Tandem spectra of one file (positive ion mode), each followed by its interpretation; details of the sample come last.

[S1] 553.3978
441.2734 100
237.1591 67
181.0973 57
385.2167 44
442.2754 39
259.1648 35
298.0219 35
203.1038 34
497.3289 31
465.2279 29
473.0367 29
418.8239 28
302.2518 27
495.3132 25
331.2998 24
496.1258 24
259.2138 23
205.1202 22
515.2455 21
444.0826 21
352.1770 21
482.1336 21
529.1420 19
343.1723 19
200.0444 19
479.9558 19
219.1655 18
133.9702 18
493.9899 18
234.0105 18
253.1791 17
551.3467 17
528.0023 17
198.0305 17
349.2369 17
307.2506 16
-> Ion formula C34H53N2O4+; adduct and structure open. This scan alone may not settle the call. Some main peaks are unassigned, so the spectrum may be mixed. Eluted at 6.8 min.

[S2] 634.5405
353.2662 100 C21H37O4+
354.2640 34 C20H36NO4+
351.2465 30
304.2578 24
632.6896 14
86.0997 12
267.0728 12
489.3944 11 C31H53O4+
360.1885 11
576.0595 11
530.1166 10
592.6293 10
167.9483 9
185.0459 9
350.2428 9
632.4543 9
352.2634 8
356.1076 8
631.3411 8
283.1573 8
501.2436 8
568.4597 8
443.8042 7
320.2403 7
389.2477 7
305.2605 7
349.2633 7
394.2556 7
336.1926 7
350.8443 7
156.9896 7
321.2154 7
355.2523 6
500.1035 6
574.4609 6
339.1582 5
-> Tentative composition C39H72NO5+. Estimated probability 0.58. Eluted at 7.2 min.

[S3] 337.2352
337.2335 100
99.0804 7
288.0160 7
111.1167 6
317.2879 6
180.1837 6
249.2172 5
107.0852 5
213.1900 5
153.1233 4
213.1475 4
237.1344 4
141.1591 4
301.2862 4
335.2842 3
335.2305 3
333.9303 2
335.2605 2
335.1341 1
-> Fragments with one fitting formula: 111.1167 C8H15+, 107.0852 C8H11+. Eluted at 7.7 min.

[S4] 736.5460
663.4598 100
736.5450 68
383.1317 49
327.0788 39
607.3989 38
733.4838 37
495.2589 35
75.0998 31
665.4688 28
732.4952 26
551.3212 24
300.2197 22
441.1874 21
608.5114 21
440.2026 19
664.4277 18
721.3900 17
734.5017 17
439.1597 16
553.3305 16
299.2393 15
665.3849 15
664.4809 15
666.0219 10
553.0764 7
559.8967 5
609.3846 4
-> Formula candidates: C39H79NO9P+ (score 0.10, explains 51%). Eluted at 9.8 min.

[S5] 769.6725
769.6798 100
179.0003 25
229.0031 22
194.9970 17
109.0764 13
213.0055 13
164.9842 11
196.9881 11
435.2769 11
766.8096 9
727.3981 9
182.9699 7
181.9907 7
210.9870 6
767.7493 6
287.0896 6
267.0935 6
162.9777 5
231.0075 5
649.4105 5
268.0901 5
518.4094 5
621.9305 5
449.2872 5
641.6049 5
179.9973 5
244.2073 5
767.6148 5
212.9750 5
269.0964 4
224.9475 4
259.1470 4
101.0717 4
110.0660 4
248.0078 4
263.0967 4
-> Fragments with one fitting formula: 109.0764 C6H9N2+, 101.0717 C4H9N2O+. Eluted at 9.9 min.

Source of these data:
Organism: Homo sapiens
Instrument: maXis
Run details: material: saliva; dentition stage: Primary; clinical group: severe dental caries; extract: methanol-water (4:1); method: C18 reverse phase, ESI positive, maXis
Title: Children Saliva
Repository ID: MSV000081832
